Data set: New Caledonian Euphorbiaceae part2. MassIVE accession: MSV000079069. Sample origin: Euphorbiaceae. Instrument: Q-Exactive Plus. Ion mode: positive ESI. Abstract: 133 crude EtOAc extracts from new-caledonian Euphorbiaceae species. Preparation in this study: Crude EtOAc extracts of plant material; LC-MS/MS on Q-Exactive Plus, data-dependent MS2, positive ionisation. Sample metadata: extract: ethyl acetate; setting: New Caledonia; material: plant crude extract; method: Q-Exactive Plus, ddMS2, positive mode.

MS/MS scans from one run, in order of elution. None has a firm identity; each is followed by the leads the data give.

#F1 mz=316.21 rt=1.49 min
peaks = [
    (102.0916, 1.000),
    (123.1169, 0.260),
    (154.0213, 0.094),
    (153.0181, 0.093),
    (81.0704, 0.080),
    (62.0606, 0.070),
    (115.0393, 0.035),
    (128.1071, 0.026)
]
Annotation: By mass alone: 123.1169 C9H15+, 102.0916 C5H12NO+, 81.0704 C6H9+, 62.0606 C2H8NO+.

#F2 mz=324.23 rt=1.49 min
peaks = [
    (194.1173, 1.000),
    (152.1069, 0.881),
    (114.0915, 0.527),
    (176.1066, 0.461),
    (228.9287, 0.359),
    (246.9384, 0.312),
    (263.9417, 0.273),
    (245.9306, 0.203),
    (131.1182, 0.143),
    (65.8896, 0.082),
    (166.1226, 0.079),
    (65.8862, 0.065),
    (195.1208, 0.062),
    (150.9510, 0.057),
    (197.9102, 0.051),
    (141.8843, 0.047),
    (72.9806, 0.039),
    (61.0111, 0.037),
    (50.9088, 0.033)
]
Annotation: By mass alone: 152.1069 C9H14NO+, 131.1182 C6H15N2O+, 114.0915 C6H12NO+.

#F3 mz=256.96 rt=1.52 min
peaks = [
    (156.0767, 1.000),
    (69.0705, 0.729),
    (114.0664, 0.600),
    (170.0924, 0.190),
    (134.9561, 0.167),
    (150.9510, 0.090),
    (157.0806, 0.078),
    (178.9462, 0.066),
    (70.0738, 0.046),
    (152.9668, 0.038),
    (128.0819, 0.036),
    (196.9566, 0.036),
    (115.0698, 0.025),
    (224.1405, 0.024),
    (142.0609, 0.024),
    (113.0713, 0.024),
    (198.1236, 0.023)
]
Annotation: Reads as inorganic or metal-containing ion. This scan alone may not settle the call. (p = 0.78)

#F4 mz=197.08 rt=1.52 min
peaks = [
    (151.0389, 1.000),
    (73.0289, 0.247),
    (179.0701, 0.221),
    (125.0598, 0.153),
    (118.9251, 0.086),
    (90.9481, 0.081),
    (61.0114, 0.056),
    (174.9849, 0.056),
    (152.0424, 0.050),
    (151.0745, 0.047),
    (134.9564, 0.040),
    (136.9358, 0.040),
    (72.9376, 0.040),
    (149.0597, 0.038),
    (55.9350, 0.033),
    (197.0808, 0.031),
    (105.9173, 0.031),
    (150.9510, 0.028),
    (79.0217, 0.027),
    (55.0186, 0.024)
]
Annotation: By mass alone: 125.0598 C7H9O2+, 73.0289 C3H5O2+.

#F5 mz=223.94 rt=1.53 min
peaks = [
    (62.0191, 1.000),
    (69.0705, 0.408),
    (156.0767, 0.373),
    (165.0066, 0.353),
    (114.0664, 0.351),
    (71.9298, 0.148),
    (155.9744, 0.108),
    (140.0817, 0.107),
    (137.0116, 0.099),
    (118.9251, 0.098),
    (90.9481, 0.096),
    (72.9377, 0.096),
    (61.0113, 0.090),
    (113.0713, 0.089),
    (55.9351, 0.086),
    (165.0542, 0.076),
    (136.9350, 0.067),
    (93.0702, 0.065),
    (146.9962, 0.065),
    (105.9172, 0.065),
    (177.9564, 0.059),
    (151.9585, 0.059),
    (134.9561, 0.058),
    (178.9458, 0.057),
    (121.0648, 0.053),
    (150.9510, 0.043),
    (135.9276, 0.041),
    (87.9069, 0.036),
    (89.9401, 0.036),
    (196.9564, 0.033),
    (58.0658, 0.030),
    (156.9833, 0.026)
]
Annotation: Reads as inorganic or metal-containing ion. This scan alone may not settle the call. (p = 0.78)

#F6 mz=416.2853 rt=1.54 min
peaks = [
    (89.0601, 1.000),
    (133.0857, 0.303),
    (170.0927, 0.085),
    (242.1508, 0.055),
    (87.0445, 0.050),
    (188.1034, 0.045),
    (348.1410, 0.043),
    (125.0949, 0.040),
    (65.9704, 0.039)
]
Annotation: By mass alone: 170.0927 C7H12N3O2+, 89.0601 C4H9O2+, 87.0445 C4H7O2+. Often a marker: 89.0601 (polyethylene glycol unit); isomers are possible.

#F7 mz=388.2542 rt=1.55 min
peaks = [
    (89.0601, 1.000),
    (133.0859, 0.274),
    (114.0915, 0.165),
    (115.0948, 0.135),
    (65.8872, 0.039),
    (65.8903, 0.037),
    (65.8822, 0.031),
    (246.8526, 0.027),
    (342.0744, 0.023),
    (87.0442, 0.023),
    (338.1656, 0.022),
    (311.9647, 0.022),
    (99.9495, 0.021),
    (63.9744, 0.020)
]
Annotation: By mass alone: 114.0915 C6H12NO+, 89.0601 C4H9O2+. Often a marker: 89.0601 (polyethylene glycol unit); isomers are possible.

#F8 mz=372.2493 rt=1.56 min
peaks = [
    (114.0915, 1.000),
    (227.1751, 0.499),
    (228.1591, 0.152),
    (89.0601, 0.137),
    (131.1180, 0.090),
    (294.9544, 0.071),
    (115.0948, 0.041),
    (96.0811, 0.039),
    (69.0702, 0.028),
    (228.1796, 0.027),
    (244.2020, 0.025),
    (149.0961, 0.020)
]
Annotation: By mass alone: 131.1180 C6H15N2O+, 114.0915 C6H12NO+, 89.0601 C4H9O2+.
